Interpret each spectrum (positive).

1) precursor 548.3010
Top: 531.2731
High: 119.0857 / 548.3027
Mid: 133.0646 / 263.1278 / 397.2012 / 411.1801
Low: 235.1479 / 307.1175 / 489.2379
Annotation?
Likely formula C33H38O6 ([M+NH4]+, ion C33H42NO6+). RT = 125 s.
Peaks:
  119.0857 C9H11+
  133.0646 C9H9O+
  235.1479 C18H19+
  263.1278 C15H19O4+
  307.1175 C16H19O6+
  397.2012 C24H29O5+ (loss of C9H13NO)
  411.1801 C24H27O6+ (loss of C9H15N)
  531.2731 C33H39O6+ (loss of NH3)
  548.3027 C33H42NO6+ (precursor)

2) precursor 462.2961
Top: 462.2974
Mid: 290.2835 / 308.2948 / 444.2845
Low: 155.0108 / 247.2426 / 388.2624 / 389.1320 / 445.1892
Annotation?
Precursor loses H2O to 444.2845. Ranked ion formulas (unconfirmed): C23H45NO6P+ 0.73; C25H40N3O5+ 0.15; C28H41NNaO3+ 0.13. The first would be C23H44NO6P as [M+H]+. Assuming C23H45NO6P+: fragments: 444.2845 C23H43NO5P+, 388.2624 C20H39NO4P+, 308.2948 C20H38NO+, 290.2835 C20H36N+, 247.2426 C18H31+, 155.0108 C3H8O5P+. RT = 99 s

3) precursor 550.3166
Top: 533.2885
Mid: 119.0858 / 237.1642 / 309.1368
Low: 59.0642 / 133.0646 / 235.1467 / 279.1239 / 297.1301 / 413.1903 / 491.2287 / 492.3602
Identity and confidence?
Small ions: 119.0858 C9H11+. RT = 103 s

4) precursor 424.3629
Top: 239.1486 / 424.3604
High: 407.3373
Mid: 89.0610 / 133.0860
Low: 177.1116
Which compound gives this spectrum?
[M+NH4]+ of C22H46O6; probably Laureth-5, CCCCCCCCCCCCOCCOCCOCCOCCOCCO or a near isomer. Likely class: Organooxygen compounds. RT = 104 s.
Possible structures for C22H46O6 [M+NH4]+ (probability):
  78% Laureth-5, CCCCCCCCCCCCOCCOCCOCCOCCOCCO
  4% CCCCCCCCCCC(C)OCCOCCOCCOCCOCCO
  18% none of these
Peaks:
  239.1486 C10H23O6+ (loss of C12H27N)
  407.3373 C22H47O6+ (loss of NH3)
  424.3604 C22H50NO6+ (precursor)

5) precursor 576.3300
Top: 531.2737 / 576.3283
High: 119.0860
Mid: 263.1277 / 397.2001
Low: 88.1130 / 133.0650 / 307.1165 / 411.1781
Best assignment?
Precursor loses C2H7N to 531.2737. Small ions: 119.0860 C9H11+, 88.1130 C5H14N+. Ranked ion formulas (unconfirmed): C28H51NO9P+ 0.28; C35H46NO6+ 0.25. RT = 128 s

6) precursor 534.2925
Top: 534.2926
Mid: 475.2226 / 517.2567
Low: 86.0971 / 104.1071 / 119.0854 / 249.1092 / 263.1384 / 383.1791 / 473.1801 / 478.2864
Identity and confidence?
Tentative composition C24H50KNO7P+. A better scan would help confirm this. RT = 108 s.
Peaks:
  86.0971 C5H12N+
  104.1071 C5H14NO+
  119.0854 C9H11+
  475.2226 C21H41KO7P+ (loss of C3H9N)
  534.2926 C24H50KNO7P+ (precursor)

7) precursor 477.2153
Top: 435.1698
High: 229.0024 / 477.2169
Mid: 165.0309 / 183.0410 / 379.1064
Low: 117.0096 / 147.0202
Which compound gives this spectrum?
Tentative composition C22H39O7P2+. Likely class: Benzene and substituted derivatives. RT = 107 s.
Peaks:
  147.0202 C5H8O3P+
  165.0309 C5H10O4P+
  229.0024 C5H11O6P2+
  379.1064 C15H25O7P2+ (loss of C7H14)
  435.1698 C19H33O7P2+ (loss of C3H6)
  477.2169 C22H39O7P2+ (precursor)

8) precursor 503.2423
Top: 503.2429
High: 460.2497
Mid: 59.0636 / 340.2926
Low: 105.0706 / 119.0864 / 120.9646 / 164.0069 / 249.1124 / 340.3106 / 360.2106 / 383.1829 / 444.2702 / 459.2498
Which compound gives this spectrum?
Small ions: 119.0864 C9H11+, 105.0706 C8H9+. RT = 100 s

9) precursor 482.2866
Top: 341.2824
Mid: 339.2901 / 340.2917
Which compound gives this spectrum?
Likely the lipid PE 17:0 (C22H44NO8P, [M+H]+). A better scan would help confirm this. RT = 102 s.
Peaks:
  339.2901 C21H39O3+ (loss of CH6NO5P)

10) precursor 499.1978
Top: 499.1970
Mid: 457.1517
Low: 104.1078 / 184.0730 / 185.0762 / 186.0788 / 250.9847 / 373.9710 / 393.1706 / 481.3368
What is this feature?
Tentative composition C22H38NaO7P2+. This ion alone may not settle the call. RT = 97 s.
Peaks:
  184.0730 C9H12O4+•
  250.9847 C5H10NaO6P2+
  393.1706 C19H32NaO3P2+ (loss of C3H6O4)
  457.1517 C19H32NaO7P2+ (loss of C3H6)
  499.1970 C22H38NaO7P2+ (precursor)

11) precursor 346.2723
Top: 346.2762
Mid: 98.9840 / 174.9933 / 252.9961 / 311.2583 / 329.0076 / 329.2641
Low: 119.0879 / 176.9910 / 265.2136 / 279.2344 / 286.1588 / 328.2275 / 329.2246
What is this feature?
Tentative composition C22H36NO2+. A better scan would help confirm this. RT = 99 s

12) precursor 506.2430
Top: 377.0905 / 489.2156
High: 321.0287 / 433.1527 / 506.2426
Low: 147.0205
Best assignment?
Likely formula C23H38O7P2 ([M+NH4]+, ion C23H42NO7P2+). RT = 127 s.
Possible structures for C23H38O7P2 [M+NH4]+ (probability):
  18% CC(C)(C)c1cc(C(C)(C)C)c(OP2OCC3(CO2)COP(=O)(O)OC3)c(C(C)(C)C)c1 (in silico)
  82% none of these
Peaks:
  147.0205 C5H8O3P+
  321.0287 C11H15O7P2+ (loss of C12H27N)
  377.0905 C15H23O7P2+ (loss of C8H19N)
  433.1527 C19H31O7P2+ (loss of C4H11N)
  489.2156 C23H39O7P2+ (loss of NH3)
  506.2426 C23H42NO7P2+ (precursor)

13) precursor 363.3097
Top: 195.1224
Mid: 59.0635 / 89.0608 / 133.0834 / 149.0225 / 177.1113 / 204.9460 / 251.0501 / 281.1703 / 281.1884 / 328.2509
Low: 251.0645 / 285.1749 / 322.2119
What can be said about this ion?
Ranked ion formulas (unconfirmed): C20H43O5+ 0.08. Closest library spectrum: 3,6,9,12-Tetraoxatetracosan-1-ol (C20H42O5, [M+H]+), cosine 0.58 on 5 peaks; too weak to name it. RT = 107 s

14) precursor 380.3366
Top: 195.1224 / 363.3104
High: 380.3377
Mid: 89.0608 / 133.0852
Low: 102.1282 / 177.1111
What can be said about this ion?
[M+NH4]+ of C20H42O5; probably 3,6,9,12-Tetraoxatetracosan-1-ol, CCCCCCCCCCCCOCCOCCOCCOCCO or a near isomer. Likely class: Organooxygen compounds. RT = 107 s.
Possible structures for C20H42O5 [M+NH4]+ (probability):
  79% 3,6,9,12-Tetraoxatetracosan-1-ol, CCCCCCCCCCCCOCCOCCOCCOCCO
  4% 2-[2-[2-[2-(3-methylundecoxy)ethoxy]ethoxy]ethoxy]ethanol, CCCCCCCCC(C)CCOCCOCCOCCOCCO
  17% none of these
Peaks:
  195.1224 C8H19O5+ (loss of C12H27N)
  363.3104 C20H43O5+ (loss of NH3)
  380.3377 C20H46NO5+ (precursor)

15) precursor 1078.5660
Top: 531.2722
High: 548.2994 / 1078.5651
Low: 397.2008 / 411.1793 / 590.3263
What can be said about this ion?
Tentative composition C66H80NO12+. This ion alone may not settle the call. Much of the strong signal is not assigned to this ion. RT = 129 s

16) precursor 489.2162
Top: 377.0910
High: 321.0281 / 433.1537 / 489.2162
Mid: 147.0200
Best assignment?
Tentative composition C23H39O7P2+. This ion alone may not settle the call. RT = 127 s.
Peaks:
  147.0200 C5H8O3P+
  321.0281 C11H15O7P2+ (loss of C12H24)
  377.0910 C15H23O7P2+ (loss of C8H16)
  433.1537 C19H31O7P2+ (loss of C4H8)
  489.2162 C23H39O7P2+ (precursor)

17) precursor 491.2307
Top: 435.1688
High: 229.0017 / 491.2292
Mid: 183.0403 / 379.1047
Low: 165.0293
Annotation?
Tentative composition C23H41O7P2+. Likely class: Benzene and substituted derivatives. RT = 107 s.
Peaks:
  229.0017 C5H11O6P2+
  379.1047 C15H25O7P2+ (loss of C8H16)
  435.1688 C19H33O7P2+ (loss of C4H8)
  491.2292 C23H41O7P2+ (precursor)

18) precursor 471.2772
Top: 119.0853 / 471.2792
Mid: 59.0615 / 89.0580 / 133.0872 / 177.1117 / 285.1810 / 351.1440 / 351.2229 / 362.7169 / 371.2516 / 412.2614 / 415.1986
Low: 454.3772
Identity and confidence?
Small ions: 119.0853 C9H11+. RT = 97 s

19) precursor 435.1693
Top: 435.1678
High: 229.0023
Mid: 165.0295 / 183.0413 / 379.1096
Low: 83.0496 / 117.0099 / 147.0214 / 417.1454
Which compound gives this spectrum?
Likely formula C19H32O7P2 ([M+H]+, ion C19H33O7P2+). RT = 107 s.
Possible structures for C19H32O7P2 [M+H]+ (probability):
  18% CC(C)(C)c1ccc(OP2OCC(CO)(COP(O)O)CO2)c(C(C)(C)C)c1 (in silico)
  82% none of these
Peaks:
  83.0496 C5H7O+
  147.0214 C5H8O3P+
  229.0023 C5H11O6P2+
  435.1678 C19H33O7P2+ (precursor)

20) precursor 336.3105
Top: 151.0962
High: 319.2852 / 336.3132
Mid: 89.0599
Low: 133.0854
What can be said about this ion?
[M+NH4]+ of C18H38O4; probably Triethylene Glycol Monododecyl Ether, CCCCCCCCCCCCOCCOCCOCCO or a near isomer. Likely class: Organooxygen compounds. RT = 111 s.
Possible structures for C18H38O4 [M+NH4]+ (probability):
  80% Triethylene Glycol Monododecyl Ether, CCCCCCCCCCCCOCCOCCOCCO
  3% 2-[2-[2-(10-methylundecoxy)ethoxy]ethoxy]ethanol, CC(C)CCCCCCCCCOCCOCCOCCO
  17% none of these
Peaks:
  151.0962 C6H15O4+ (loss of C12H27N)
  319.2852 C18H39O4+ (loss of NH3)
  336.3132 C18H42NO4+ (precursor)

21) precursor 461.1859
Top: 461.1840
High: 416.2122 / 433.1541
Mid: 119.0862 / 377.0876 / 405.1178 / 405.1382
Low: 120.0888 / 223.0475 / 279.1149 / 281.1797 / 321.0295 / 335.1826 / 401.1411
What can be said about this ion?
Precursor loses C2H4 to 433.1541. Small ions: 119.0862 C9H11+. RT = 102 s

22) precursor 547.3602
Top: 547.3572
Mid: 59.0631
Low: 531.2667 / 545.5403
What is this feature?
Tentative composition C27H56KO8+. This ion alone may not settle the call. RT = 125 s

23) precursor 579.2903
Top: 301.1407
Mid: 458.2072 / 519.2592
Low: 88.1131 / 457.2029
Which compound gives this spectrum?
The ion is C32H44NaO8+. A better scan would help confirm this. RT = 113 s.
Peaks:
  301.1407 C16H22NaO4+

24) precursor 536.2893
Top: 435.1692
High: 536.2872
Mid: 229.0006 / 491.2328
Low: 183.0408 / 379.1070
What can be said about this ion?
Precursor loses C2H7N to 491.2328. RT = 115 s

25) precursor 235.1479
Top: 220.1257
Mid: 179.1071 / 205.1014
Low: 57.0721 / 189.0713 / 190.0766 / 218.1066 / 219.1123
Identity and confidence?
Tentative composition C18H19+. Possibly formed in the source. RT = 117 s.
Peaks:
  205.1014 C16H13+ (loss of C2H6)
  220.1257 C17H16+•

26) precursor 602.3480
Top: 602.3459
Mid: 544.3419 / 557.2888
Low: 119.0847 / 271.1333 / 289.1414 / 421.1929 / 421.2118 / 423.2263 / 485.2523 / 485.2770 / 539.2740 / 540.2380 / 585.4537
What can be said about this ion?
Precursor loses C2H7N to 557.2888. Small ions: 119.0847 C9H11+. RT = 105 s

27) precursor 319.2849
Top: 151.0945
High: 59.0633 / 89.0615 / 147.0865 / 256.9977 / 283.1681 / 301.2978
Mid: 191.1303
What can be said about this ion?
Tentative composition C18H39O4+. A better scan would help confirm this. RT = 109 s

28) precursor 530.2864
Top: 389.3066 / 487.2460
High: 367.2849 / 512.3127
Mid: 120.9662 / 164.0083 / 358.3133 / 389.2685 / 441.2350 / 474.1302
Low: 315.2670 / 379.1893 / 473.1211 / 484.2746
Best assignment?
Likely formula C24H46NO8P ([M+Na]+, ion C24H46NNaO8P+). Likely class: Glycerophospholipids. RT = 119 s.
Peaks:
  164.0083 C2H8NNaO4P+
  367.2849 C22H39O4+ (loss of C2H7NNaO4P)
  441.2350 C21H39NaO6P+ (loss of C3H7NO2)
  487.2460 C22H41NaO8P+ (loss of C2H5N)

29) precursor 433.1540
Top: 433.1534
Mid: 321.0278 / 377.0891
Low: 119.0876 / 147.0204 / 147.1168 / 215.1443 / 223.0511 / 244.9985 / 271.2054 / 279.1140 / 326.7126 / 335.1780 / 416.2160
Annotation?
Precursor loses H3PO4 to 335.1780. Small ions: 147.1168 C11H15+. RT = 127 s

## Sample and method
Organism or sample type: Mus musculus
Run details: time: 24 weeks of age; treatment: high-fat diet, diet reversed to control; strain: C57BL/6; material: sciatic nerve
Project: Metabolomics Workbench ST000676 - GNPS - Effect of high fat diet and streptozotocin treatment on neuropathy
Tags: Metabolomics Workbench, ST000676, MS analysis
